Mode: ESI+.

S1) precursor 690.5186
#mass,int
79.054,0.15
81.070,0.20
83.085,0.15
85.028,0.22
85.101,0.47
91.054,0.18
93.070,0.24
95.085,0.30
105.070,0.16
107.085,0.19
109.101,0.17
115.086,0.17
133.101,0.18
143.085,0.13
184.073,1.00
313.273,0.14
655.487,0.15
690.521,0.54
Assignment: Small ions: 143.085 C11H11+, 133.101 C10H13+, 115.086 C5H11N2O+, 109.101 C8H13+, 107.085 C8H11+, 105.070 C8H9+, 95.085 C7H11+, 93.070 C7H9+, 91.054 C7H7+, 85.101 C6H13+, 85.028 C4H5O2+, 83.085 C6H11+, 81.070 C6H9+, 79.054 C6H7+. Formula: undetermined. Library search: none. It comes off at 9.7 min.

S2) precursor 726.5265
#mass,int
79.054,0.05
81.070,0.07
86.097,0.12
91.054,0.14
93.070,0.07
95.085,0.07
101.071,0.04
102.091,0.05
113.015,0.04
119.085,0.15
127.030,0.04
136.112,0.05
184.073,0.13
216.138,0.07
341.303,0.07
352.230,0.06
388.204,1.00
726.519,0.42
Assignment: Small ions: 119.085 C9H11+, 95.085 C7H11+, 93.070 C7H9+, 91.054 C7H7+, 86.097 C5H12N+, 81.070 C6H9+, 79.054 C6H7+. Tentative formulas, best first: C37H77NO10P+ (97% of fragment height). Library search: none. It comes off at 9.7 min.

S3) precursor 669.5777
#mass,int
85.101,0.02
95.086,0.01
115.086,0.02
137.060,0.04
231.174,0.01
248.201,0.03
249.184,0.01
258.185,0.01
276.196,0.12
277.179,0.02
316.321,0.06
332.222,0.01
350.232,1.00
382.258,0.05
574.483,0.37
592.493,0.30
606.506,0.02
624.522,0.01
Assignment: C39H77N2O6+; most likely C39H76N2O6 as [M+H]+. No structure assigned. A better scan would help confirm this. (p = 0.80). It comes off at 9.7 min.
Assigned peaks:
  592.493 C36H66NO5+ (loss of C3H11NO)
  574.483 C36H64NO4+ (loss of C3H13NO2)
  350.232 C20H32NO4+
  316.321 C19H42NO2+
  276.196 C17H26NO2+

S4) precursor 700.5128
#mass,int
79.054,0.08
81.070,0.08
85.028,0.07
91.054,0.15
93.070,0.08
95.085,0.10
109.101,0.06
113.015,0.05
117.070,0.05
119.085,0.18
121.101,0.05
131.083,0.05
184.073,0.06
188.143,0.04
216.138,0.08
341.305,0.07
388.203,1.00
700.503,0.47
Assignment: Small ions: 121.101 C9H13+, 119.085 C9H11+, 109.101 C8H13+, 95.085 C7H11+, 93.070 C7H9+, 91.054 C7H7+, 85.028 C4H5O2+, 81.070 C6H9+, 79.054 C6H7+. Formula: undetermined. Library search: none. It comes off at 9.8 min.

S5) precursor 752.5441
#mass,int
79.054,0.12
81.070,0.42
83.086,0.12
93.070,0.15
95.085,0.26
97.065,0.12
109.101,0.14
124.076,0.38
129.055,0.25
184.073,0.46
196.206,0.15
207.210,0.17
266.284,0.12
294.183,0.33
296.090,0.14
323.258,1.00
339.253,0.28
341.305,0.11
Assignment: Tentative formulas, best first: C39H79NO10P+ (100% of fragment height); C46H74NO7+ (100% of fragment height). Top candidate: [M+H]+ of C39H78NO10P. If C39H79NO10P+: peaks explained: 341.305 C21H41O3+, 339.253 C20H35O4+, 323.258 C20H35O3+, 294.183 C13H29NO4P+, 266.284 C18H36N+, 207.210 C15H27+, 196.206 C13H26N+, 129.055 C6H9O3+, 124.076 C7H10NO+, 109.101 C8H13+, 97.065 C6H9O+, 95.085 C7H11+, 93.070 C7H9+, 83.086 C6H11+, 81.070 C6H9+, 79.054 C6H7+. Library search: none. It comes off at 9.8 min.

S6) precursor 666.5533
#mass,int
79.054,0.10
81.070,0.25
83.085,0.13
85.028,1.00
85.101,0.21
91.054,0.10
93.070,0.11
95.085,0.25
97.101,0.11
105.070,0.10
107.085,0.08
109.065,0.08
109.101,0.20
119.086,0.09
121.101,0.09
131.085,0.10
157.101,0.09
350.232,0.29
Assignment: Small ions: 157.101 C12H13+, 131.085 C10H11+, 121.101 C9H13+, 119.086 C9H11+, 109.101 C8H13+, 107.085 C8H11+, 105.070 C8H9+, 97.101 C7H13+, 95.085 C7H11+, 93.070 C7H9+, 91.054 C7H7+, 85.101 C6H13+, 85.028 C4H5O2+, 83.085 C6H11+, 81.070 C6H9+, 79.054 C6H7+. Tentative formulas, best first: C36H76NO9+ (100% of fragment height). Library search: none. It comes off at 9.8 min.

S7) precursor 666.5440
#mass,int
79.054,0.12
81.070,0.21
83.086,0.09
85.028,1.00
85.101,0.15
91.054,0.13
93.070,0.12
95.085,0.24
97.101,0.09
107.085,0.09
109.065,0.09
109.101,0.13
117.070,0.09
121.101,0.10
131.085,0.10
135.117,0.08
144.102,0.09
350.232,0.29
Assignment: Small ions: 135.117 C10H15+, 131.085 C10H11+, 121.101 C9H13+, 117.070 C9H9+, 109.101 C8H13+, 107.085 C8H11+, 97.101 C7H13+, 95.085 C7H11+, 93.070 C7H9+, 91.054 C7H7+, 85.101 C6H13+, 85.028 C4H5O2+, 83.086 C6H11+, 81.070 C6H9+, 79.054 C6H7+. Tentative formulas, best first: C43H72NO4+ (100% of fragment height). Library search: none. It comes off at 9.8 min.

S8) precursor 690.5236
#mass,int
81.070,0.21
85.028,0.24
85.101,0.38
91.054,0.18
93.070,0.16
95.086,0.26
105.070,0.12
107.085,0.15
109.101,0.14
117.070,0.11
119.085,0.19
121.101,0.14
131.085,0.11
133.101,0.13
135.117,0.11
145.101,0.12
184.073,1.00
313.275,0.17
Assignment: Small ions: 145.101 C11H13+, 135.117 C10H15+, 133.101 C10H13+, 131.085 C10H11+, 121.101 C9H13+, 119.085 C9H11+, 117.070 C9H9+, 109.101 C8H13+, 107.085 C8H11+, 105.070 C8H9+, 95.086 C7H11+, 93.070 C7H9+, 91.054 C7H7+, 85.101 C6H13+, 85.028 C4H5O2+, 81.070 C6H9+. Tentative formulas, best first: C41H73NO5P+ (100% of fragment height). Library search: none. It comes off at 9.8 min.

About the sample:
Species: Tunicata
Mass spectrometer: 6545 Q-TOF LC/MS
Preparation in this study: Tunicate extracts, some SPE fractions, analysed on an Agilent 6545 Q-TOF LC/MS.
Material: tunicate
Method: Agilent 6545 Q-TOF LC/MS
Study: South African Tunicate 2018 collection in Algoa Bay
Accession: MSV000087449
